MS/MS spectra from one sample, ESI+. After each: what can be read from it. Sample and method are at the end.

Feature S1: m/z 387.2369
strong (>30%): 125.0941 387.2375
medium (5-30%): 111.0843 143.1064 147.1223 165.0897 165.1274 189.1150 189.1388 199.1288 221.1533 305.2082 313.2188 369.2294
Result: Tentative composition C20H35O7+. This scan alone may not settle the call. Elutes at 4.0 min.

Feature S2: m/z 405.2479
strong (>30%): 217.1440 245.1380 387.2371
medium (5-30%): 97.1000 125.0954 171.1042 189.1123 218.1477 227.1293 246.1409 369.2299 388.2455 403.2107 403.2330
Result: Tentative composition C20H37O8+. Elutes at 4.0 min.
Peaks: m/z 125.0954 C8H13O+ | m/z 189.1123 C9H17O4+ | m/z 217.1440 C11H21O4+ | m/z 245.1380 C12H21O5+ | m/z 387.2371 C20H35O7+

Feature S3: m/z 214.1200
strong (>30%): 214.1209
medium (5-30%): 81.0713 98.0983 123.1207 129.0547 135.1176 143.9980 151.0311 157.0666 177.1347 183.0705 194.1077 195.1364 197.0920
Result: The ion is C12H17NNaO+. This ion alone may not settle the call. Elutes at 4.0 min.

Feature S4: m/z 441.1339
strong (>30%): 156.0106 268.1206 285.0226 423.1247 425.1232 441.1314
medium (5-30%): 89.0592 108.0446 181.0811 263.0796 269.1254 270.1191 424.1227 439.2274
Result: Neutral losses: H2O to 423.1247. Small ions: 108.0446 C6H6NO+, 89.0592 C4H9O2+. Commonly read as 89.0592 (polyethylene glycol unit), though other structures fit. Elutes at 4.0 min.

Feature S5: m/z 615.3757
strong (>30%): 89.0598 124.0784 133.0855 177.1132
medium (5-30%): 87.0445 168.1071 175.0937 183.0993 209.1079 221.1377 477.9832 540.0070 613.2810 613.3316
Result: Small ions: 89.0598 C4H9O2+, 87.0445 C4H7O2+. Commonly read as 89.0598 (polyethylene glycol unit), though other structures fit. Elutes at 4.0 min.

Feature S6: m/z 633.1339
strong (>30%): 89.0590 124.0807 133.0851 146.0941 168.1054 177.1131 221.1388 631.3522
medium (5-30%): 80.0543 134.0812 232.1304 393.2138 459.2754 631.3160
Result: Small ions: 134.0812 C5H12NO3+, 89.0590 C4H9O2+. Commonly read as 89.0590 (polyethylene glycol unit), though other structures fit. Elutes at 4.1 min.

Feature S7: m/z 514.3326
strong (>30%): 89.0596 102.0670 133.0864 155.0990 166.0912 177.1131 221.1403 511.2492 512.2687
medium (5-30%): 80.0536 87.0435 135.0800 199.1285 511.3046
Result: Small ions: 133.0864 C6H13O3+, 89.0596 C4H9O2+, 87.0435 C4H7O2+. Commonly read as 133.0864 (polyethylene glycol unit), 89.0596 (polyethylene glycol unit), though other structures fit. Elutes at 4.1 min.

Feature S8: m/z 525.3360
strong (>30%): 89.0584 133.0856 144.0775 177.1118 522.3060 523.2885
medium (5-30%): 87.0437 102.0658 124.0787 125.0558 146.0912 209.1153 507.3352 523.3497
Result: Small ions: 102.0658 C3H8N3O+, 87.0437 C4H7O2+. Elutes at 4.1 min.

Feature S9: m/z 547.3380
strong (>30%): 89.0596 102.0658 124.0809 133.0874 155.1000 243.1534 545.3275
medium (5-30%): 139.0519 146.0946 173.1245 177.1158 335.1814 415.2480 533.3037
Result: Small ions: 102.0658 C3H8N3O+, 89.0596 C4H9O2+. Commonly read as 89.0596 (polyethylene glycol unit), though other structures fit. Elutes at 4.1 min.

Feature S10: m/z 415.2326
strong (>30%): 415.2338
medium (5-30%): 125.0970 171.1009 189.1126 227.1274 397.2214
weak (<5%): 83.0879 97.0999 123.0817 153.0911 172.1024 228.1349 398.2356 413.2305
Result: Tentative composition C21H35O8+. Elutes at 4.1 min.
Peaks: m/z 125.0970 C8H13O+ | m/z 153.0911 C9H13O2+ | m/z 171.1009 C9H15O3+ | m/z 189.1126 C9H17O4+ | m/z 227.1274 C12H19O4+ | m/z 397.2214 C21H33O7+ | m/z 415.2338 precursor

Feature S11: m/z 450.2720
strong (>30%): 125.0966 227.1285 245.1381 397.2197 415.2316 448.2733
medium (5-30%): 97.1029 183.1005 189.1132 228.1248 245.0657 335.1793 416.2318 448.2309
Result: Tentative composition C21H40NO9+. Elutes at 4.1 min.
Peaks: m/z 125.0966 C8H13O+ | m/z 227.1285 C12H19O4+ | m/z 245.0657 C10H13O7+ | m/z 245.1381 C12H21O5+ | m/z 415.2316 C21H35O8+

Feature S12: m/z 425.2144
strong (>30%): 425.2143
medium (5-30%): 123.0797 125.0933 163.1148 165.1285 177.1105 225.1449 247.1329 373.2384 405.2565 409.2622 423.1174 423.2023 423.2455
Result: No confident match or formula. Elutes at 4.2 min.

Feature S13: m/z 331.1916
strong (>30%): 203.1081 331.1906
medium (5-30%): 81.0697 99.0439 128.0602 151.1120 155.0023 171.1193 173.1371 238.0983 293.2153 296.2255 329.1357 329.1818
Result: Small ions: 151.1120 C10H15O+, 99.0439 C5H7O2+, 81.0697 C6H9+. Elutes at 4.2 min.

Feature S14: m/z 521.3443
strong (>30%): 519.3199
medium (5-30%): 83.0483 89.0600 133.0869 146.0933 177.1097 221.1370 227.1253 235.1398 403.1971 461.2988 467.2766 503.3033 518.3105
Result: Tentative composition C30H49O7+. This scan alone may not settle the call. Some main peaks are unassigned, so the spectrum may be mixed. Elutes at 4.2 min.

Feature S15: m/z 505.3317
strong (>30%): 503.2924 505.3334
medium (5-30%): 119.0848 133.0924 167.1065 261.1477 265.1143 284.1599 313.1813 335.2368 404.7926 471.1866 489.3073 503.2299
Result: Tentative composition C24H50NaO9+. This ion alone may not settle the call. Elutes at 4.2 min.
